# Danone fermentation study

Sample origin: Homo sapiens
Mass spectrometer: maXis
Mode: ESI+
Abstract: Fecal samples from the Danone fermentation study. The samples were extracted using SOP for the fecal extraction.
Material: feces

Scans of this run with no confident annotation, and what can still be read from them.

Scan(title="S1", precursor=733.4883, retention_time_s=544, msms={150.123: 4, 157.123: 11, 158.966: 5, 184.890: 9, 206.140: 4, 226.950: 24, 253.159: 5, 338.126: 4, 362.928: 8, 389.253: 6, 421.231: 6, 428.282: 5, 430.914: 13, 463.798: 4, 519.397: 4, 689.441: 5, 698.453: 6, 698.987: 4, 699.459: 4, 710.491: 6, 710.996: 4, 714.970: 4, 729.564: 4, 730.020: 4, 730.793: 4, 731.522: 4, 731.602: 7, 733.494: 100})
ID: Neutral losses: H2O + NH3 to 698.453. Small ions: 150.123 C5H16N3O2+.

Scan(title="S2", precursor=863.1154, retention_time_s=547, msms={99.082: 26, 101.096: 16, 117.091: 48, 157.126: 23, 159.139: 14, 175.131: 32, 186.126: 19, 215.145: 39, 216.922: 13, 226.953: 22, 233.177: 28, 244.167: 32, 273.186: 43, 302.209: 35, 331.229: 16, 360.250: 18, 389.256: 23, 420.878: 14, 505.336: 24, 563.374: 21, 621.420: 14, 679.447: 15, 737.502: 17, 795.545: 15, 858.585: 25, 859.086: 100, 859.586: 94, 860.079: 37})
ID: Small ions: 117.091 C6H13O2+.

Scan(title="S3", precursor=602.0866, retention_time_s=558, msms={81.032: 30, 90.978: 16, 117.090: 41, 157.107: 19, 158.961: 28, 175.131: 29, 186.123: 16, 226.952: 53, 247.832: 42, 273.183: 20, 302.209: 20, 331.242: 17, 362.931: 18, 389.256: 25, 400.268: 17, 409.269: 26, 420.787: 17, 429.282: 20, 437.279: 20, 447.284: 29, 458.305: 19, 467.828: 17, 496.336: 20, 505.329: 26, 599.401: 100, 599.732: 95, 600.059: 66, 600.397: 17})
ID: Not annotated.

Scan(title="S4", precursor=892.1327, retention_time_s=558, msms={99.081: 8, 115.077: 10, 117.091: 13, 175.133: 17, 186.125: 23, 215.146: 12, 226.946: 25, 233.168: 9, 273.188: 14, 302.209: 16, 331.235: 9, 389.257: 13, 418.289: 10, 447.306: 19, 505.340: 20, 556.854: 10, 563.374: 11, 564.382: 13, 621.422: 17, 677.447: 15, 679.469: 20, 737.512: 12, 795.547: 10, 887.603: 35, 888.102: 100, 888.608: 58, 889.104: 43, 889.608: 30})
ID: Small ions: 117.091 C6H13O2+, 99.081 C6H11O+.

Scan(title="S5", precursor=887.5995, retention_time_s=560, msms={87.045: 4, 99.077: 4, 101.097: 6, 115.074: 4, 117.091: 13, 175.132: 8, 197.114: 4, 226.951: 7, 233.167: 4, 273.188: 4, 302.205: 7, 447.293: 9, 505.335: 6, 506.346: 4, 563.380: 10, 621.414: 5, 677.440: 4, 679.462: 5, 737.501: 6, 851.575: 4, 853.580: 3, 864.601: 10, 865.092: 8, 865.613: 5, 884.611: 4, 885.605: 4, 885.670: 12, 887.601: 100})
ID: Neutral losses: 2 H2O to 851.575. Small ions: 117.091 C6H13O2+, 101.097 C6H13O+.

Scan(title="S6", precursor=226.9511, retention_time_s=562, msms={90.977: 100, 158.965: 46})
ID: Likely inorganic or metal-containing ion. (p = 0.80)

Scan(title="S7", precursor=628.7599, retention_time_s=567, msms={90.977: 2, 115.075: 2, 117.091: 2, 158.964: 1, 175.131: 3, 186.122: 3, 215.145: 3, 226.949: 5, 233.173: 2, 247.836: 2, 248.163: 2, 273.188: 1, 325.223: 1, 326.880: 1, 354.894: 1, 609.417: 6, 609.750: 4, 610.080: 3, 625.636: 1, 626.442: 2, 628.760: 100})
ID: Likely inorganic or metal-containing ion. A better scan would help confirm this. (p = 0.64)

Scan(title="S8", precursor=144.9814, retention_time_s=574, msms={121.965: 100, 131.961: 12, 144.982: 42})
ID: Likely inorganic or metal-containing ion. (p = 0.80)

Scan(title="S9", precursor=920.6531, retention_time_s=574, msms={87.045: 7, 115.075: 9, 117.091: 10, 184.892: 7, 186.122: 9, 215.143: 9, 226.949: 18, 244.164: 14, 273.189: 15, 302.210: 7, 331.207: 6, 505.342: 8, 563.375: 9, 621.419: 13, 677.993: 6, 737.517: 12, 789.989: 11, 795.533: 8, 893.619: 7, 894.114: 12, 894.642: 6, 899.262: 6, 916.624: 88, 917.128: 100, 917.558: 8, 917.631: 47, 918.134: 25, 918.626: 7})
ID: Small ions: 117.091 C6H13O2+, 87.045 C4H7O2+.

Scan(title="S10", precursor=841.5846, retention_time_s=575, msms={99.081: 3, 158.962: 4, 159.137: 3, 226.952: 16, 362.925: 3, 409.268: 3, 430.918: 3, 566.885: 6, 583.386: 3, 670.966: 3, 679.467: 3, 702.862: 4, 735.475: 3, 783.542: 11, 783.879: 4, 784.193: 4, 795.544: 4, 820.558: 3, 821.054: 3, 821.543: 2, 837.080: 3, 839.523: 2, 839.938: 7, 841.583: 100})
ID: Neutral losses: C2H6O to 795.544. Small ions: 99.081 C6H11O+.

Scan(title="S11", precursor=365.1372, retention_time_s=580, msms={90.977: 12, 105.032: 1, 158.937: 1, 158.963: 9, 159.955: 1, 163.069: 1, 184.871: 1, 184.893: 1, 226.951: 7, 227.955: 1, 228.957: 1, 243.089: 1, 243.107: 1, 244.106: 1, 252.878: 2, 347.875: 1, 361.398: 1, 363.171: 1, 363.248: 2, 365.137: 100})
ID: Best ion formula, uncertain: C20H22NaO5+. A better scan would help confirm this.

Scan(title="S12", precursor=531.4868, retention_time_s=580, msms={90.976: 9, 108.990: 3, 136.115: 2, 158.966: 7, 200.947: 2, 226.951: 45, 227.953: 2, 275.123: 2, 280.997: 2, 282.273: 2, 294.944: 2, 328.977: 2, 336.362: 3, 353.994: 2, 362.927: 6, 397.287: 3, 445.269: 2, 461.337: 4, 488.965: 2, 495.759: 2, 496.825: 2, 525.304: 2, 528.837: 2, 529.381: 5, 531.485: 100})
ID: The ion is C32H64N2NaO2+. Another ion of the same compound would help confirm this.

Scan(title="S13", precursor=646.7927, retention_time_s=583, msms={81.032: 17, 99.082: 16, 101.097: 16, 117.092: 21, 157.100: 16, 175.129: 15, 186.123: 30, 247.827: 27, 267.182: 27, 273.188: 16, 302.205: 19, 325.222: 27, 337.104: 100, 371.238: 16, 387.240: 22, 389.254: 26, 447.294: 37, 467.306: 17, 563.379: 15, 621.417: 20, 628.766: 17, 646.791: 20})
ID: Small ions: 157.100 C12H13+, 117.092 C6H13O2+.

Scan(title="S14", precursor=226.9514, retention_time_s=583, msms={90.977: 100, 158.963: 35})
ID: Reads as salt cluster ion (C3HO4F3Na3+). (p = 0.97)

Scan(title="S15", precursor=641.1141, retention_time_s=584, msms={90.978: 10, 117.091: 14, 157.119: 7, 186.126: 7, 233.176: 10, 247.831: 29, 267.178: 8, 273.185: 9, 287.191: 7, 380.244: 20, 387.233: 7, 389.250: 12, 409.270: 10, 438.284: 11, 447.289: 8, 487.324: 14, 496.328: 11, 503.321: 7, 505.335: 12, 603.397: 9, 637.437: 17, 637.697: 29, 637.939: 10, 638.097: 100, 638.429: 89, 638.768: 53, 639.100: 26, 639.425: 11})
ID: Best ion formula, uncertain: C30H25O16+. A better scan would help confirm this. Some main peaks are unassigned, so the spectrum may be mixed.
